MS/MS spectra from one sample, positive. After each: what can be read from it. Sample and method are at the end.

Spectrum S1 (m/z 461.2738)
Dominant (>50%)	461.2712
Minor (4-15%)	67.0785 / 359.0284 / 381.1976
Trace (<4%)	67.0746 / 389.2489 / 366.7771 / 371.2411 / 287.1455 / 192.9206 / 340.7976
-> Reads as siloxane background ion. This scan alone may not settle the call. Retention time: 944 s.

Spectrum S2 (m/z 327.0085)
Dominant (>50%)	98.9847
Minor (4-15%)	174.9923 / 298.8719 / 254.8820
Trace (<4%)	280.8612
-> Best ion formula, uncertain: C9H19Cl3O4P+. Retention time: 950 s.

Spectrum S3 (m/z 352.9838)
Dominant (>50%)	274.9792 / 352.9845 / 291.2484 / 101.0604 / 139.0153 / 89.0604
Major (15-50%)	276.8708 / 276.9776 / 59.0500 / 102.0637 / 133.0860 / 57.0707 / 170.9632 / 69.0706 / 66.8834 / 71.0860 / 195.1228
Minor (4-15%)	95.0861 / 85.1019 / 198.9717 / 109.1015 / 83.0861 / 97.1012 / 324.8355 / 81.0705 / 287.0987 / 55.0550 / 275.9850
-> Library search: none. No confident formula. Fragments with one fitting formula: 109.1015 C8H13+, 101.0604 C5H9O2+, 97.1012 C7H13+, 95.0861 C7H11+, 89.0604 C4H9O2+, 85.1019 C6H13+, 83.0861 C6H11+, 81.0705 C6H9+, 71.0860 C5H11+, 69.0706 C5H9+, 59.0500 C3H7O+, 55.0550 C4H7+. Retention time: 954 s.

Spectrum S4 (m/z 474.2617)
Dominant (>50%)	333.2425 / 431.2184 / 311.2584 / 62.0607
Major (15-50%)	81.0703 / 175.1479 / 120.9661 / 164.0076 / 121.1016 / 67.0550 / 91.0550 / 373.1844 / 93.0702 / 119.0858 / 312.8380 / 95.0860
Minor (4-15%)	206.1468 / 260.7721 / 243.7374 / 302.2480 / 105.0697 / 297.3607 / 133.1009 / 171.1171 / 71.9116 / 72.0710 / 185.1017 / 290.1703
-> Probably LPE 18:4, C23H40NO7P, as [M+H]+. This scan alone may not settle the call. Retention time: 955 s.
Fragment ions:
  62.0607 C2H8NO+
  67.0550 C5H7+
  81.0703 C6H9+
  91.0550 C7H7+
  93.0702 C7H9+
  95.0860 C7H11+
  105.0697 C8H9+
  119.0858 C9H11+
  121.1016 C9H13+
  133.1009 C10H13+
  171.1171 C13H15+
  175.1479 C13H19+
  302.2480 C20H32NO+
  311.2584 C19H35O3+
  333.2425 C21H33O3+

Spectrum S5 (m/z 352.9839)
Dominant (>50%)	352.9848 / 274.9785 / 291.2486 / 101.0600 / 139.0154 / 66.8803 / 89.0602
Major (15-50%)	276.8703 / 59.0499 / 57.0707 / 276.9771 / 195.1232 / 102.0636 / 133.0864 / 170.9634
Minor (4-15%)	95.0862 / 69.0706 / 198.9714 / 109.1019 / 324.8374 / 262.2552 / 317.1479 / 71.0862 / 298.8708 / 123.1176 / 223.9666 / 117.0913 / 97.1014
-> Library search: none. No confident formula. Fragments with one fitting formula: 133.0864 C6H13O3+, 123.1176 C9H15+, 117.0913 C6H13O2+, 109.1019 C8H13+, 101.0600 C5H9O2+, 97.1014 C7H13+, 95.0862 C7H11+, 89.0602 C4H9O2+, 71.0862 C5H11+, 69.0706 C5H9+, 59.0499 C3H7O+. Retention time: 948 s.

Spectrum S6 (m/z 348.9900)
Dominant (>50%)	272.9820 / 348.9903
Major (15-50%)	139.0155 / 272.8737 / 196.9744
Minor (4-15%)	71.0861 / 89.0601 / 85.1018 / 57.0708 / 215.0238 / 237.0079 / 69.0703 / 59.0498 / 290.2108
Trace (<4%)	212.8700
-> Likely Tris(1-chloro-2-propyl)phosphate, CC(CCl)OP(=O)(OC(C)CCl)OC(C)CCl or a close isomer (C9H18Cl3O4P, [M+Na]+). Likely class: Organic phosphoric acids and derivatives. Retention time: 944 s.
Fragment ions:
  57.0708 C4H9+
  59.0498 C3H7O+
  69.0703 C5H9+
  71.0861 C5H11+
  85.1018 C6H13+
  272.9820 C6H13Cl2NaO4P+
  348.9903 C9H18Cl3NaO4P+ precursor
Possible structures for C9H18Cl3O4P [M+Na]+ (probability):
  Tris(1-chloro-2-propyl)phosphate, CC(CCl)OP(=O)(OC(C)CCl)OC(C)CCl (47%)
  Tris(3-chloropropyl) phosphate, O=P(OCCCCl)(OCCCCl)OCCCCl (9%)
  Tris(2-chloropropyl) phosphate, CC(Cl)COP(=O)(OCC(C)Cl)OCC(C)Cl (6%)
  bis(1-chloropropan-2-yl) 2-chloropropyl phosphate, CC(Cl)COP(=O)(OC(C)CCl)OC(C)CCl (5%)
  something else (33%)

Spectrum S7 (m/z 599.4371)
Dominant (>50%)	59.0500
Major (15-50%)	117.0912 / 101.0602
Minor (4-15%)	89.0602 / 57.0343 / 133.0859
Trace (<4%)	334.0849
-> Tentatively CC(O)COC(C)COC(C)COC(C)COC(C)COCC(C)OCC(C)OCC(C)OCC(C)OCC(C)O or a related isomer (C30H62O11, [M+H]+). Likely class: Organooxygen compounds. Retention time: 946 s.
Fragment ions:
  57.0343 C3H5O+
  59.0500 C3H7O+
  89.0602 C4H9O2+
  101.0602 C5H9O2+
  117.0912 C6H13O2+
  133.0859 C6H13O3+
Possible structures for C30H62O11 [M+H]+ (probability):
  PPG (10), CC(O)COC(C)COC(C)COC(C)COC(C)COC(C)COC(C)COC(C)COC(C)COC(C)CO (30%)
  CC(O)COC(C)COC(C)COC(C)COC(C)COCC(C)OCC(C)OCC(C)OCC(C)OCC(C)O (13%)
  something else (57%)

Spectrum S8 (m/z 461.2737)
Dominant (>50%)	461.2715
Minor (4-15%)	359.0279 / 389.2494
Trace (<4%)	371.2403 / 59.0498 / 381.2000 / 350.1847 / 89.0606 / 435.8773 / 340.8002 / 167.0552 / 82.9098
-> Reads as siloxane background ion. This scan alone may not settle the call. Retention time: 951 s.

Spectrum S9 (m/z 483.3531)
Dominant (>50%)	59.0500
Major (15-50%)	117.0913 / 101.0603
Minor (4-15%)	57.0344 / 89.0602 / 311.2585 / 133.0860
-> Tentatively PPG (8), CC(O)COC(C)COC(C)COC(C)COC(C)COC(C)COC(C)COC(C)CO (C24H50O9, [M+H]+). Likely class: Organooxygen compounds. Retention time: 955 s.
Fragment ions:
  57.0344 C3H5O+
  59.0500 C3H7O+
  89.0602 C4H9O2+
  101.0603 C5H9O2+
  117.0913 C6H13O2+
  133.0860 C6H13O3+
Possible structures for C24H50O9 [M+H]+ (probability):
  PPG (8), CC(O)COC(C)COC(C)COC(C)COC(C)COC(C)COC(C)COC(C)CO (58%)
  something else (42%)

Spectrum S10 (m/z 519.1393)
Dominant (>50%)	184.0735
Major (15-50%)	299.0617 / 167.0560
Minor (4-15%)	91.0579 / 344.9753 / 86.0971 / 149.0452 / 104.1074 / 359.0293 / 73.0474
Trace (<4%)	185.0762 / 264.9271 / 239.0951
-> Reads as metal adduct ion. Retention time: 953 s.

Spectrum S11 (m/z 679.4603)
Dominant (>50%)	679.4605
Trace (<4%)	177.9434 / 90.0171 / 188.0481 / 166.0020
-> The ion is C33H68NaO12+. This ion alone may not settle the call. Retention time: 951 s.

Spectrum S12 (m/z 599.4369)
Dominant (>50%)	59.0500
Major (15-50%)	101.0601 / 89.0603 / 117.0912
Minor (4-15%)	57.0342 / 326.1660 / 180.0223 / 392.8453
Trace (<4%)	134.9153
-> Tentatively CC(O)COC(C)COC(C)COC(C)COC(C)COCC(C)OCC(C)OCC(C)OCC(C)OCC(C)O or a related isomer (C30H62O11, [M+H]+). Likely class: Organooxygen compounds. Retention time: 952 s.
Fragment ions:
  57.0342 C3H5O+
  59.0500 C3H7O+
  89.0603 C4H9O2+
  101.0601 C5H9O2+
  117.0912 C6H13O2+
Possible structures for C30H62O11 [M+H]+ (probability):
  PPG (10), CC(O)COC(C)COC(C)COC(C)COC(C)COC(C)COC(C)COC(C)COC(C)COC(C)CO (30%)
  CC(O)COC(C)COC(C)COC(C)COC(C)COCC(C)OCC(C)OCC(C)OCC(C)OCC(C)O (13%)
  something else (57%)

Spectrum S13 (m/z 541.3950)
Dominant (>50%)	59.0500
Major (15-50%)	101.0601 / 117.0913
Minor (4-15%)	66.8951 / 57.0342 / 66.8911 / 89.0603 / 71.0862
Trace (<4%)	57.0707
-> Tentatively PPG (9), CC(O)COC(C)COC(C)COC(C)COC(C)COC(C)COC(C)COC(C)COC(C)CO (C27H56O10, [M+H]+). Retention time: 953 s.
Fragment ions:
  57.0342 C3H5O+
  59.0500 C3H7O+
  71.0862 C5H11+
  89.0603 C4H9O2+
  101.0601 C5H9O2+
  117.0913 C6H13O2+
Possible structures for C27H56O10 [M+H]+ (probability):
  PPG (9), CC(O)COC(C)COC(C)COC(C)COC(C)COC(C)COC(C)COC(C)COC(C)CO (69%)
  something else (31%)

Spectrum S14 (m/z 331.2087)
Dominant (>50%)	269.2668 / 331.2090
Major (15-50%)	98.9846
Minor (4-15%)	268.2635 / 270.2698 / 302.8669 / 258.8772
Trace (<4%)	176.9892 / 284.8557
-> The ion is C15H32NaO6+. This ion alone may not settle the call. Some main peaks are unassigned, so the spectrum may be mixed. Retention time: 949 s.

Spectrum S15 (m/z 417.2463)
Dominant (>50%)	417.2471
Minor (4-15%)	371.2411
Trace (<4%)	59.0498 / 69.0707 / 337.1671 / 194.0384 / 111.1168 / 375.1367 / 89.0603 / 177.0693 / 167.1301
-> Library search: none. No confident formula. Mass differences fit CH2O2 to 371.2411. Fragments with one fitting formula: 111.1168 C8H15+, 89.0603 C4H9O2+, 69.0707 C5H9+, 59.0498 C3H7O+. Retention time: 945 s.

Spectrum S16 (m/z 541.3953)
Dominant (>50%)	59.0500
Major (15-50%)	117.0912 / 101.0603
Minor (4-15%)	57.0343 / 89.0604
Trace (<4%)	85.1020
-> Likely PPG (9), CC(O)COC(C)COC(C)COC(C)COC(C)COC(C)COC(C)COC(C)COC(C)CO (C27H56O10, [M+H]+). Retention time: 948 s.
Fragment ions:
  57.0343 C3H5O+
  59.0500 C3H7O+
  89.0604 C4H9O2+
  101.0603 C5H9O2+
  117.0912 C6H13O2+
Possible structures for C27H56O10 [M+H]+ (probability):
  PPG (9), CC(O)COC(C)COC(C)COC(C)COC(C)COC(C)COC(C)COC(C)COC(C)CO (71%)
  something else (29%)

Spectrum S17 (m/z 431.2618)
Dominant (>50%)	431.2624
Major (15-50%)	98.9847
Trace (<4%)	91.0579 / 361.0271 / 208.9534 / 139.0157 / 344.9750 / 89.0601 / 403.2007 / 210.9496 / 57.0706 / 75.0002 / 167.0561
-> C20H40NaO8+; most likely C20H40O8 as [M+Na]+. No structure assigned. Likely class: Carboxylic acids and derivatives. This ion alone may not settle the call. Retention time: 954 s.
Fragment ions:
  89.0601 C4H9O2+
  431.2624 C20H40NaO8+ precursor

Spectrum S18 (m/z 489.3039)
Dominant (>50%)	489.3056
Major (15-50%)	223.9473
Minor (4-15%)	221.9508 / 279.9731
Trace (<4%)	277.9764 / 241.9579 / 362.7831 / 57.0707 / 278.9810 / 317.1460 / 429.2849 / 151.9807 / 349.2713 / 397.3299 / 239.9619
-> Best ion formula, uncertain: C23H46NaO9+. This ion alone may not settle the call. Retention time: 949 s.

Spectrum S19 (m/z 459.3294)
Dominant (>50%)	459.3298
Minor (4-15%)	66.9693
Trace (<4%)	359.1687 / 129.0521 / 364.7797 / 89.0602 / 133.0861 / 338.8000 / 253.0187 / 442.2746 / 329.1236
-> Best ion formula, uncertain: C23H48NaO7+. This scan alone may not settle the call. Retention time: 950 s.

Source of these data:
Organism: Bathymodiolus puteoserpentis
Mass spectrometer: Q Exactive
Preparation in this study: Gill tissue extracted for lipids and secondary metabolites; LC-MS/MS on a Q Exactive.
Material: gill tissue
Dataset: Bathymodiolus comp
Tags: metabolomics
MassIVE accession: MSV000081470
